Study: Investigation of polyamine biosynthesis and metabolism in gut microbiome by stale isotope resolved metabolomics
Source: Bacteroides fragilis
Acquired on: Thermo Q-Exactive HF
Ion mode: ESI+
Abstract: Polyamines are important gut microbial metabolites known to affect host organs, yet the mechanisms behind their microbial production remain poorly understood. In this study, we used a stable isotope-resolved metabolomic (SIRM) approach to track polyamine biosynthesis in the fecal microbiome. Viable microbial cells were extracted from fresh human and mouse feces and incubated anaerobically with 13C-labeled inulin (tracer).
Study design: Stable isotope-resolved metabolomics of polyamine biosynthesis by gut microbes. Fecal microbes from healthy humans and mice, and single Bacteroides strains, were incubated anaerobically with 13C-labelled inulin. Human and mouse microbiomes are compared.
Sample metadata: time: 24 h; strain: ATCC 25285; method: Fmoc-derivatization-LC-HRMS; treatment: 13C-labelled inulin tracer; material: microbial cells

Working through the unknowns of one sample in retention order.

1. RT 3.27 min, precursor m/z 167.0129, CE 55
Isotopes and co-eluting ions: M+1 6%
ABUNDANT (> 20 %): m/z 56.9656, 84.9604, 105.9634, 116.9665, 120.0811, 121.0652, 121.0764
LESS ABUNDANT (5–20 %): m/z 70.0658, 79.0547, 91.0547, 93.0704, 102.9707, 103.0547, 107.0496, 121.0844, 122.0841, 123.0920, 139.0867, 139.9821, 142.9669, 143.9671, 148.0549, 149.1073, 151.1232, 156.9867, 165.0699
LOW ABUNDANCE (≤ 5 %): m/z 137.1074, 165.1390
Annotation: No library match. Formula: undetermined.

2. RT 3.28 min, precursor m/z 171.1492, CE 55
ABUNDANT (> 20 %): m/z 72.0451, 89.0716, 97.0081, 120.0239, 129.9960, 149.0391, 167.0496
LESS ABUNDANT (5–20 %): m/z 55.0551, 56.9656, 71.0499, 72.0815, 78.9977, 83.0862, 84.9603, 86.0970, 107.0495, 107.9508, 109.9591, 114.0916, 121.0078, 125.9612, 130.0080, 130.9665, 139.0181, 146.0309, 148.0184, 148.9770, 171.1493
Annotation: Ion formula probably C9H19N2O+. Some main peaks are unassigned, so the spectrum may be mixed. The spectrum may be mixed.

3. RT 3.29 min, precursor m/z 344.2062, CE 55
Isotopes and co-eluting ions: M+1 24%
ABUNDANT (> 20 %): m/z 73.0292 [C3H5O2+], 81.0705 [C6H9+], 89.0604 [C4H9O2+], 130.0866 [C6H12NO2+], 139.0026, 210.2073, 317.0807
LESS ABUNDANT (5–20 %): m/z 70.9225, 76.9784, 80.0575, 84.0817 [C5H10N+], 85.9364, 109.9824, 111.0082 [C5H3O3+], 123.1173 [C9H15+], 174.0139, 242.1230, 335.0926
Annotation: Composition C17H30NO6+; not identified further. This scan alone may not settle the call.

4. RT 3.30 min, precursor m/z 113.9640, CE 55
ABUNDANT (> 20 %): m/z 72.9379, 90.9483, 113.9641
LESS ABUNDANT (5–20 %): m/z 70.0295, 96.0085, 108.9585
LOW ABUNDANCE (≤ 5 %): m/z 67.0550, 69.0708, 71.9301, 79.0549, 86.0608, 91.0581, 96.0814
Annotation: Likely iron adduct ion: FeC2H4NO+.

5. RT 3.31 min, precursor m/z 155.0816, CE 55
ABUNDANT (> 20 %): m/z 70.0659 [C4H8N+ loss of C3H3NO2], 72.9378, 82.0658 [C5H8N+ loss of C2H3NO2], 90.9483, 113.9641, 127.0869 [C6H11N2O+ loss of CO], 155.0816 [precursor]
LESS ABUNDANT (5–20 %): m/z 56.9657, 98.0605 [C5H8NO+ loss of C2H3NO], 99.0922 [C5H11N2+ loss of C2O2], 131.9743
LOW ABUNDANCE (≤ 5 %): m/z 51.9898, 53.0705, 67.0550 [C5H7+ loss of C2H4N2O2], 73.0766 [C3H9N2+ loss of C4H2O2], 81.0705 [C6H9+ loss of CH2N2O2], 85.0402 [C3H5N2O+ loss of C4H6O], 91.0682, 95.0495 [C6H7O+ loss of CH4N2O], 97.0083, 108.9587, 109.0655, 110.0607 [C6H8NO+ loss of CH3NO], 113.0713 [C5H9N2O+ loss of C2H2O], 130.9821, 133.0076, 137.9053
Annotation: Likely Cyclo-prolylglycine, O=C1NCC(=O)N2CCCC12 or a close isomer (C7H10N2O2, [M+H]+). Likely class: Carboxylic acids and derivatives. The spectrum may be mixed.
Candidates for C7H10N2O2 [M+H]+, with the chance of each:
  Cyclo-prolylglycine, O=C1NCC(=O)N2CCCC12: 0.88
  none of these: 0.12

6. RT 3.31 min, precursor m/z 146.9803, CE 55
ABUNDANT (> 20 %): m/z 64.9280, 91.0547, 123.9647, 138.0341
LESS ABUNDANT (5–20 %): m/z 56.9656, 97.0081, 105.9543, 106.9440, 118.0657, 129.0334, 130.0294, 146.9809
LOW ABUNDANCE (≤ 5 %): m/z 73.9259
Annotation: Reads as inorganic or metal-containing ion.

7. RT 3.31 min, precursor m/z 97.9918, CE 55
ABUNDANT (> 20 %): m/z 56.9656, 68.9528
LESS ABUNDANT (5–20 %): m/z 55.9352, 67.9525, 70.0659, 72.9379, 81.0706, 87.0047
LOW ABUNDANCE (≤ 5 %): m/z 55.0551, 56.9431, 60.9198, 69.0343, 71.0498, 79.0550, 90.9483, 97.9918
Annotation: Reads as inorganic or metal-containing ion. The spectrum may be mixed.

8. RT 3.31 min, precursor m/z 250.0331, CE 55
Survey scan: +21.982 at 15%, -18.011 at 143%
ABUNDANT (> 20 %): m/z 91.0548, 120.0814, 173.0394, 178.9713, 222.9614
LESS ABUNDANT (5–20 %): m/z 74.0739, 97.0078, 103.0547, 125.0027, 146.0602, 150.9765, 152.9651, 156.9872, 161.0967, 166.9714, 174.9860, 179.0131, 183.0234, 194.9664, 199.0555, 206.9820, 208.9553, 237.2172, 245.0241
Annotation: Reads as inorganic or metal-containing ion.

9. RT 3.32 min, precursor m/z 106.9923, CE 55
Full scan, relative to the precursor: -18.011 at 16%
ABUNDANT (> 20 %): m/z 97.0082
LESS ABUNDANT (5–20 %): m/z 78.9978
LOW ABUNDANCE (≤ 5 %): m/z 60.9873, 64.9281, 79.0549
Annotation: Likely aluminium adduct ion: AlCH4O4+.

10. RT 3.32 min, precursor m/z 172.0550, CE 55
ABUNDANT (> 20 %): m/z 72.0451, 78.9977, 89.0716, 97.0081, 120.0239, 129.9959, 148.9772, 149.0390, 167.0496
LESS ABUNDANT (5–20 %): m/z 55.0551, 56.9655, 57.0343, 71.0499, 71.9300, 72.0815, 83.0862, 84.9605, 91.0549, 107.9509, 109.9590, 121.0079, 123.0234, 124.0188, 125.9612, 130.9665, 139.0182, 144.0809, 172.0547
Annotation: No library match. Formula: undetermined. Fragments with one fitting formula: 91.0549 C7H7+, 83.0862 C6H11+, 72.0815 C4H10N+, 72.0451 C3H6NO+, 71.0499 C4H7O+. The spectrum may be mixed.

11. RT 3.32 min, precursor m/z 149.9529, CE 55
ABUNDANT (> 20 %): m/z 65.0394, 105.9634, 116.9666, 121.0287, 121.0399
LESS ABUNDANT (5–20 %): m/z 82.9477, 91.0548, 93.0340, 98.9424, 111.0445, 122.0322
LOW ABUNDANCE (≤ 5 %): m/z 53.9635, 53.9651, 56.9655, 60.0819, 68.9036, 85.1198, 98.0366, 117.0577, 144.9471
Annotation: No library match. Formula: undetermined. Neutral losses: CO2 to 105.9634.

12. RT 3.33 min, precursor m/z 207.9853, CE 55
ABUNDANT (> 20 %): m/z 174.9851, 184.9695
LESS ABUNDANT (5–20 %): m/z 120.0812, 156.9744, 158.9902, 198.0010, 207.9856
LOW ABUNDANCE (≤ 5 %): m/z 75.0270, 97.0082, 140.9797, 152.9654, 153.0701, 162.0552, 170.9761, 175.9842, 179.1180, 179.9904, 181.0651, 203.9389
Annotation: Reads as inorganic or metal-containing ion.

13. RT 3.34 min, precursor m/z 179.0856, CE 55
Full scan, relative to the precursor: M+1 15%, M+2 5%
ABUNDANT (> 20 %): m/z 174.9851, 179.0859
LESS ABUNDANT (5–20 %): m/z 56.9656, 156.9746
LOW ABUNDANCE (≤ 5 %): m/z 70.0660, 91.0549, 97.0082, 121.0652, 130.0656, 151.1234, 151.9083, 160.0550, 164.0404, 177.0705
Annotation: Ion formula probably C14H11+. Possibly formed in the source.

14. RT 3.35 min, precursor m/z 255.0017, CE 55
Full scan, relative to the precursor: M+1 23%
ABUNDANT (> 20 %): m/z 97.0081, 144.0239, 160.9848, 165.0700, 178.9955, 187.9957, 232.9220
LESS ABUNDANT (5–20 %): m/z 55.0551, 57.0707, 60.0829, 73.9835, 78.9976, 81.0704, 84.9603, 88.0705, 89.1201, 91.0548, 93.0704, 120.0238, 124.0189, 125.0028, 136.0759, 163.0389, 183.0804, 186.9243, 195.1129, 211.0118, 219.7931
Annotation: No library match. Formula: undetermined. Neutral losses: CO2 to 211.0118.

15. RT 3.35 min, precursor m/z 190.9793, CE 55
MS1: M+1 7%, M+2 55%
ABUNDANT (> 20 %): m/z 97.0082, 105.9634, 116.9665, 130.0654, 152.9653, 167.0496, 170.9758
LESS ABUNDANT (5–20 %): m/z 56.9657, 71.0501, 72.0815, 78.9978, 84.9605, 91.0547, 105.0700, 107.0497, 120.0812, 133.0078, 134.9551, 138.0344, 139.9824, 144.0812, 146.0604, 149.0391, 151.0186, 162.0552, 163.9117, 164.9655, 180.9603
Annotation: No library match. Formula: undetermined.

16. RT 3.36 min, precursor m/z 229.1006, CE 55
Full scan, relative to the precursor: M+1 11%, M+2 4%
ABUNDANT (> 20 %): m/z 70.0659 [C4H8N+ loss of C6H9NO2S], 125.0712 [C6H9N2O+ loss of C4H8OS], 153.1024 [C8H13N2O+ loss of C2H4OS], 181.0973 [C9H13N2O2+ loss of CH4S]
LESS ABUNDANT (5–20 %): m/z 84.0452 [C4H6NO+ loss of C6H11NOS], 85.0403 [C3H5N2O+ loss of C7H12OS], 86.0970 [C5H12N+ loss of C5H5NO2S], 113.0350 [C4H5N2O2+ loss of C6H12S], 113.1076 [C6H13N2+ loss of C4H4O2S], 141.1023 [C7H13N2O+ loss of C3H4OS], 155.8999, 212.0378
LOW ABUNDANCE (≤ 5 %): m/z 56.9656, 86.0608, 87.0640, 87.1004, 97.0080, 102.0554, 114.0553, 115.0585, 153.0659, 158.0271, 172.0063, 182.1009, 183.0919, 207.8056
Annotation: Ion formula probably C10H17N2O2S+.
Candidates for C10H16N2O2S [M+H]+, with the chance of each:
  cyclo(methionylpropyl), CSCCC1NC(=O)C2CCCN2C1=O: 0.22
  none of these: 0.78

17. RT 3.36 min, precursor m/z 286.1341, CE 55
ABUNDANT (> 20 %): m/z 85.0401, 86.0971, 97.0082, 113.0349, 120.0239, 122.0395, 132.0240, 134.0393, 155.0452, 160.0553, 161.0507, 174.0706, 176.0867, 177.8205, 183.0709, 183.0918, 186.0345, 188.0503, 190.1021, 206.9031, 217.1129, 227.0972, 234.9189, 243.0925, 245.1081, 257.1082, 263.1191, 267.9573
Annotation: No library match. Formula: undetermined. Fragments with one fitting formula: 113.0349 C4H5N2O2+, 86.0971 C5H12N+, 85.0401 C3H5N2O+. Commonly read as 86.0971 (leucine or isoleucine immonium), though other structures fit.

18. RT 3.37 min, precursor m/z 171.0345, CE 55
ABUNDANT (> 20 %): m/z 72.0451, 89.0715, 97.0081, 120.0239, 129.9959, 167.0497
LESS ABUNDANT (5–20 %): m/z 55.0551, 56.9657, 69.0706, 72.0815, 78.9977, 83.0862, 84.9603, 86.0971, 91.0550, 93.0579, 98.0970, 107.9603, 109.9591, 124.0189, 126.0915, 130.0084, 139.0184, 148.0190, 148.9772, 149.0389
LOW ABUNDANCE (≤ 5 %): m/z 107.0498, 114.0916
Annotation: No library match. Formula: undetermined. Fragments with one fitting formula: 91.0550 C7H7+. The spectrum may be mixed.

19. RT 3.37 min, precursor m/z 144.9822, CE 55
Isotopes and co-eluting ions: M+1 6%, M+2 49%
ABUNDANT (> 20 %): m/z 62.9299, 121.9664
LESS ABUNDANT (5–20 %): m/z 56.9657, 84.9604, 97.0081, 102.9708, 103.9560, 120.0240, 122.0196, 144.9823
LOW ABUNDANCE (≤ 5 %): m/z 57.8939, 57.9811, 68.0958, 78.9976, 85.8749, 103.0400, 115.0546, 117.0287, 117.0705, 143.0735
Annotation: Reads as inorganic or metal-containing ion.
